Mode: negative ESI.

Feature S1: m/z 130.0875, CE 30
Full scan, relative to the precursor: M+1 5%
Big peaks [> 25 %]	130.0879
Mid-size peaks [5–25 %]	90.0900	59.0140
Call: Ion formula C6H12NO2-; adduct and structure open. This scan alone may not settle the call. Retention time: 237 s.

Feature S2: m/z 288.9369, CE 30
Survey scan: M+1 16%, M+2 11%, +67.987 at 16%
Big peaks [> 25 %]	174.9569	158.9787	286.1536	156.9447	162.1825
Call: Likely inorganic or metal-containing ion. Retention time: 231 s.

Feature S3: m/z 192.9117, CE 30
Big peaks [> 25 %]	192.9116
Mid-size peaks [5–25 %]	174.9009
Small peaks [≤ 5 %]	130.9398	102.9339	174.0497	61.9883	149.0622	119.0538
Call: Likely inorganic or metal-containing ion. Retention time: 233 s.

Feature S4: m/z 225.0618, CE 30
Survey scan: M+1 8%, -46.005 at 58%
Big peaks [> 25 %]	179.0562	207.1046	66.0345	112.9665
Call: Ion formula C7H13O8-; adduct and structure open. Retention time: 231 s.

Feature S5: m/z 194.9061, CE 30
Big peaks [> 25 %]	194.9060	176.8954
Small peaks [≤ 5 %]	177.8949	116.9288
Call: Likely inorganic or metal-containing ion. Retention time: 238 s.

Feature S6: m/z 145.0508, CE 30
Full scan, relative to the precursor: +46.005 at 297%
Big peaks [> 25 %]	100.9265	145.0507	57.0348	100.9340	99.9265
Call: Ion formula C6H9O4-; adduct and structure open. Some main peaks are unassigned, so the spectrum may be mixed. Retention time: 236 s.

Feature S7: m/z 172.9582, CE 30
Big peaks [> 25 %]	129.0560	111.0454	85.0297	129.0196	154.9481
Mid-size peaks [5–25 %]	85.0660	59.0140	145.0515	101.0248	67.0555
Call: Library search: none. Formula: undetermined. Neutral losses: H2O to 154.9481. The spectrum may be mixed. Retention time: 229 s.

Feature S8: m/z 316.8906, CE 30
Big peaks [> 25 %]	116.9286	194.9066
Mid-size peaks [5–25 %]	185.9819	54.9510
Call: Likely inorganic or metal-containing ion. Retention time: 234 s.

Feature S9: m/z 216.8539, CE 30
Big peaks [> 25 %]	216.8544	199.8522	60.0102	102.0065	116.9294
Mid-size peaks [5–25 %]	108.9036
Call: Likely inorganic or metal-containing ion. Retention time: 234 s.

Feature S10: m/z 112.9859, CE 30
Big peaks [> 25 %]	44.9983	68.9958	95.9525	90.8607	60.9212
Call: Likely formula C2HF3O2 ([M-H]-, ion C2F3O2-). Some main peaks are unassigned, so the spectrum may be mixed. Retention time: 231 s.

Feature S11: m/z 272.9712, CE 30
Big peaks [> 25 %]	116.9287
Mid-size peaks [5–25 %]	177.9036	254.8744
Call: Likely inorganic or metal-containing ion. The spectrum may be mixed. Retention time: 236 s.

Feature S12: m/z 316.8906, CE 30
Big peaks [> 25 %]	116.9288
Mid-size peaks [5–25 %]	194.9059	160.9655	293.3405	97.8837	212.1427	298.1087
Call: Likely inorganic or metal-containing ion. Retention time: 238 s.

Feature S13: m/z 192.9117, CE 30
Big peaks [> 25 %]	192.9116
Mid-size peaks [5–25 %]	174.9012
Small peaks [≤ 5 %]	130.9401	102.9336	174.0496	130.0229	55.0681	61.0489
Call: Likely inorganic or metal-containing ion. Retention time: 237 s.

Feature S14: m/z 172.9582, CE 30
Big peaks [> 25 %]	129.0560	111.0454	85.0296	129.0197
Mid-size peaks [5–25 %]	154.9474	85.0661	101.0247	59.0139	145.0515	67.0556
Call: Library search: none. Formula: undetermined. The spectrum may be mixed. Retention time: 233 s.

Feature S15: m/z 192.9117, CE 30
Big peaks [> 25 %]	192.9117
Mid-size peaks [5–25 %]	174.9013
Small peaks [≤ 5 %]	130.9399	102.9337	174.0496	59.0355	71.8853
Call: Likely inorganic or metal-containing ion. Retention time: 229 s.

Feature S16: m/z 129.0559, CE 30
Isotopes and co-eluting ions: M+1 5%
Big peaks [> 25 %]	129.0561 [precursor]	59.0140 [C2H3O2-]	57.0348 [C3H5O-]
Call: Likely formula C6H10O3 ([M-H]-, ion C6H9O3-). Retention time: 232 s.
Candidates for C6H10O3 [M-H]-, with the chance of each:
  4-Acetylbutyric acid, CC(=O)CCCC(=O)O: 13%
  2-hydroxy-5-oxohexanal, CC(=O)CCC(O)C=O: 7%
  6-hydroxyhexane-2,4-dione, CC(=O)CC(=O)CCO: 4%
  not listed: 76%

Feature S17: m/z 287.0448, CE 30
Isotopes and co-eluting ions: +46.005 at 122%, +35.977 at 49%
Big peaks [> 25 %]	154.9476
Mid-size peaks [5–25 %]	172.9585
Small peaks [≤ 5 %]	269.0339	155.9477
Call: Likely inorganic or metal-containing ion. Retention time: 235 s.

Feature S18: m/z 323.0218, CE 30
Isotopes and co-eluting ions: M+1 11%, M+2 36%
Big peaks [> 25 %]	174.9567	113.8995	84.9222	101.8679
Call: Likely inorganic or metal-containing ion. Retention time: 235 s.

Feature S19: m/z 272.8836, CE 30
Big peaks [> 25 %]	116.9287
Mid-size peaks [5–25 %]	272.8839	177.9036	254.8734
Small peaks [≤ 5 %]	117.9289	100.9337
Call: Likely inorganic or metal-containing ion. Retention time: 234 s.

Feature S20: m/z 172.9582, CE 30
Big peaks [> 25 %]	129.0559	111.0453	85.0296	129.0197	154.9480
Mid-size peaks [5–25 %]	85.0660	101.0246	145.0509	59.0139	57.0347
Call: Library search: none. Formula: undetermined. The spectrum may be mixed. Retention time: 237 s.

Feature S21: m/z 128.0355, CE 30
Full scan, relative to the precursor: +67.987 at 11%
Big peaks [> 25 %]	128.0354 [precursor]
Mid-size peaks [5–25 %]	59.0137 [C2H3O2-]	83.0473
Call: Ion formula C5H6NO3-; adduct and structure open. This scan alone may not settle the call. Retention time: 234 s.
Candidates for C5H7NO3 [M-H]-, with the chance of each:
  Pyroglutamic acid, O=C1CCC(C(=O)O)N1: 30%
  dimethadione, CC1(C)OC(=O)N=C1O: 11%
  3-methyl-4-oxoazetidine-2-carboxylic acid, CC1C(=O)NC1C(=O)O: 4%
  not listed: 55%

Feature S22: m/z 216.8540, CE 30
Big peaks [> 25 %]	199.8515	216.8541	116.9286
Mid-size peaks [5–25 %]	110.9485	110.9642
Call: Likely inorganic or metal-containing ion. Retention time: 230 s.

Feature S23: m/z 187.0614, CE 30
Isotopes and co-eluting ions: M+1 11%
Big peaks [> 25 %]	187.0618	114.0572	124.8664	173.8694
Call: Best ion formula, uncertain: C8H11O5-. This scan alone may not settle the call. Some main peaks are unassigned, so the spectrum may be mixed. Retention time: 230 s.

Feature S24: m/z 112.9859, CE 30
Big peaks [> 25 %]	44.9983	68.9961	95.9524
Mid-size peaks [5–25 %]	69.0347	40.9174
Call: Best ion formula, uncertain: C2F3O2-. Some main peaks are unassigned, so the spectrum may be mixed. Retention time: 235 s.

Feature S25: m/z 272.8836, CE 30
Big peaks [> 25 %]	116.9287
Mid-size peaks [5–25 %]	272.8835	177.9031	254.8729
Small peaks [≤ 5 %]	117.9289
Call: Likely inorganic or metal-containing ion. Retention time: 230 s.

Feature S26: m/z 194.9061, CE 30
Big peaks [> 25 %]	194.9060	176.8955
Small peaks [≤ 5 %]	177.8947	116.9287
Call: Likely inorganic or metal-containing ion. Retention time: 234 s.

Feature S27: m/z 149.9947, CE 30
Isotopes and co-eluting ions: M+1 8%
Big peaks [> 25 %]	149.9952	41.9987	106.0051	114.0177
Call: Best ion formula, uncertain: C5N3O3-. Retention time: 238 s.

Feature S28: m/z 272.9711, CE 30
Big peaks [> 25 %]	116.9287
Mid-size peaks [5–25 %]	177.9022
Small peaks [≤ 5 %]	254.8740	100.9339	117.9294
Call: Likely inorganic or metal-containing ion. The spectrum may be mixed. Retention time: 232 s.

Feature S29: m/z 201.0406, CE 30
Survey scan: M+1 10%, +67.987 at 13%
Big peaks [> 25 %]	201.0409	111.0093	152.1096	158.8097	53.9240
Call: Likely formula C8H10O6 ([M-H]-, ion C8H9O6-). Retention time: 234 s.

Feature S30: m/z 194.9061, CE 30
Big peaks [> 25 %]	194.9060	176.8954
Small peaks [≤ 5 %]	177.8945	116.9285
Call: Likely inorganic or metal-containing ion. Retention time: 230 s.

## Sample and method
Acquired on: Thermo Orbitrap Exploris 120
Sample: strain: isolate D73; treatment: psychrophilic isolate inoculated, 6.5 C for 10 days; group: psychrophile; method: negative ion mode; material: sterilized milk culture; chromatography: Reversed phase; ACQUITY UPLC HSS T3 (150 x 2.1mm,1.8um)
Study: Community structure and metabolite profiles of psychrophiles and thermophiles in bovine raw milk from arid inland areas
